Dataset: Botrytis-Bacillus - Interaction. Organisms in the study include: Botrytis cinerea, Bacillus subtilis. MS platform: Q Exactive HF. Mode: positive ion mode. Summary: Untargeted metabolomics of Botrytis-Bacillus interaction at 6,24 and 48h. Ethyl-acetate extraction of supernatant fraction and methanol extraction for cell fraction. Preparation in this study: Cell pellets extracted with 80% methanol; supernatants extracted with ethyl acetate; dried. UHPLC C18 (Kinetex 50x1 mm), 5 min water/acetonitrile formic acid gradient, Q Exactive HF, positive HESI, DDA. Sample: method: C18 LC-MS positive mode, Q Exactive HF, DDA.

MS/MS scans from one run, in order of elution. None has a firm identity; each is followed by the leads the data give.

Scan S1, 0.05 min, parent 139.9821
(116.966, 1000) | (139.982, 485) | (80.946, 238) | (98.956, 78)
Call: Likely inorganic or metal-containing ion. Confidence 0.80.

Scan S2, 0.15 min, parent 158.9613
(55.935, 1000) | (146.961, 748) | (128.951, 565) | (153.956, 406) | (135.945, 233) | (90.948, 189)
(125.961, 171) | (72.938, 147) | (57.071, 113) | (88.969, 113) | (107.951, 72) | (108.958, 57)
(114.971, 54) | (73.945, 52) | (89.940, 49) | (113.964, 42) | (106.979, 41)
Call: Likely inorganic or metal-containing ion. Confidence 0.80.

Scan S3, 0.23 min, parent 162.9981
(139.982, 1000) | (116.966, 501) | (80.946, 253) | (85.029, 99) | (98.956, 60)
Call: Likely inorganic or metal-containing ion. Confidence 0.80.

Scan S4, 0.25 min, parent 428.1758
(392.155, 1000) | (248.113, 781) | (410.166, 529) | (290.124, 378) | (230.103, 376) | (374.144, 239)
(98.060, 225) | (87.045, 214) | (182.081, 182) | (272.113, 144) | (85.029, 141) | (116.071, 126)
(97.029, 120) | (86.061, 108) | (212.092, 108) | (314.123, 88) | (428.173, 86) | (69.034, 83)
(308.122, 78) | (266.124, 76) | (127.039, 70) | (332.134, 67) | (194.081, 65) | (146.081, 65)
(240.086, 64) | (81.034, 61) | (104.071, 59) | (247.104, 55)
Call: C16H30NO12+; most likely C16H29NO12 as [M+H]+. No structure assigned. Confidence 0.89.
Peak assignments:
  m/z 69.034 C4H5O+
  m/z 81.034 C5H5O+
  m/z 85.029 C4H5O2+
  m/z 86.061 C4H8NO+
  m/z 87.045 C4H7O2+
  m/z 97.029 C5H5O2+
  m/z 98.060 C5H8NO+
  m/z 104.071 C4H10NO2+
  m/z 116.071 C5H10NO2+
  m/z 127.039 C6H7O3+
  m/z 146.081 C6H12NO3+
  m/z 182.081 C9H12NO3+
  m/z 194.081 C10H12NO3+
  m/z 212.092 C10H14NO4+
  m/z 230.103 C10H16NO5+ (loss of C6H14O7)
  m/z 248.113 C10H18NO6+ (loss of C6H12O6)
  m/z 266.124 C10H20NO7+ (loss of C6H10O5)
  m/z 290.124 C12H20NO7+ (loss of C4H10O5)
  m/z 332.134 C14H22NO8+ (loss of C2H8O4)
  m/z 410.166 C16H28NO11+ (loss of H2O)
  m/z 428.173 C16H30NO12+ precursor

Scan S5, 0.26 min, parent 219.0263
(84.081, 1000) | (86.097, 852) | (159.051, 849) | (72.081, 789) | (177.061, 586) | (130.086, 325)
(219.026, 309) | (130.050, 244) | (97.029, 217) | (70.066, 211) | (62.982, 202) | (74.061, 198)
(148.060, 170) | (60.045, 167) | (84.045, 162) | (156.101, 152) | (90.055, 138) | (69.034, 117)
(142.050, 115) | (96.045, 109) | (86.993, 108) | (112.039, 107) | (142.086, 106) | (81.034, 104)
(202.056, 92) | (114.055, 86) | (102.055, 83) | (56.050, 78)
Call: Low-mass fragments fit 130.050 C5H8NO3+, 114.055 C5H8NO2+, 112.039 C5H6NO2+, 102.055 C4H8NO2+, 97.029 C5H5O2+, 90.055 C3H8NO2+, 84.045 C4H6NO+, 81.034 C5H5O+, 74.061 C3H8NO+, 70.066 C4H8N+, 69.034 C4H5O+, 60.045 C2H6NO+.

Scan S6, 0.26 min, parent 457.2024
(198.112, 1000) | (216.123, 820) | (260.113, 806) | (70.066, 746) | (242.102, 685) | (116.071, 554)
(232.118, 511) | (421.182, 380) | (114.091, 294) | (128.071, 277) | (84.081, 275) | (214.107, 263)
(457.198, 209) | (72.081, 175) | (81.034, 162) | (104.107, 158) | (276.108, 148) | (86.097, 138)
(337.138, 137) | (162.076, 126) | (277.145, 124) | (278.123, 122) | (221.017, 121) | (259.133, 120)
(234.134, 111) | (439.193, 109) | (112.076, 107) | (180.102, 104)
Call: Best ion formula, uncertain: C17H33N2O12+. Another ion of the same compound would help confirm this. Confidence 0.73.
Peak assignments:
  m/z 70.066 C4H8N+
  m/z 72.081 C4H10N+
  m/z 81.034 C5H5O+
  m/z 84.081 C5H10N+
  m/z 86.097 C5H12N+
  m/z 104.107 C5H14NO+
  m/z 112.076 C6H10NO+
  m/z 114.091 C6H12NO+
  m/z 116.071 C5H10NO2+
  m/z 128.071 C6H10NO2+
  m/z 162.076 C6H12NO4+
  m/z 180.102 C10H14NO2+
  m/z 198.112 C10H16NO3+
  m/z 216.123 C10H18NO4+
  m/z 221.017 C6H7NO8+•
  m/z 232.118 C10H18NO5+
  m/z 234.134 C10H20NO5+
  m/z 259.133 C16H19O3+ (loss of CH14N2O9)
  m/z 260.113 C11H18NO6+ (loss of C6H15NO6)
  m/z 277.145 C16H21O4+ (loss of CH12N2O8)
  m/z 421.182 C17H29N2O10+ (loss of 2 H2O)
  m/z 439.193 C17H31N2O11+ (loss of H2O)

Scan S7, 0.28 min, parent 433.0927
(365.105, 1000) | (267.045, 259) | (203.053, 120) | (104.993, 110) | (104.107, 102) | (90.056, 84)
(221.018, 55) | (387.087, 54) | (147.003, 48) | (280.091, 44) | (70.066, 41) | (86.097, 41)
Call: Low-mass fragments fit 104.107 C5H14NO+, 90.056 C3H8NO2+.

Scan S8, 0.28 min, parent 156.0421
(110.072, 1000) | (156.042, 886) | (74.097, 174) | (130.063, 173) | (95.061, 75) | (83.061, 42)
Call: Ion formula C8H7NNaO+; adduct and structure open. Another ion of the same compound would help confirm this. Some main peaks are unassigned, so the spectrum may be mixed.
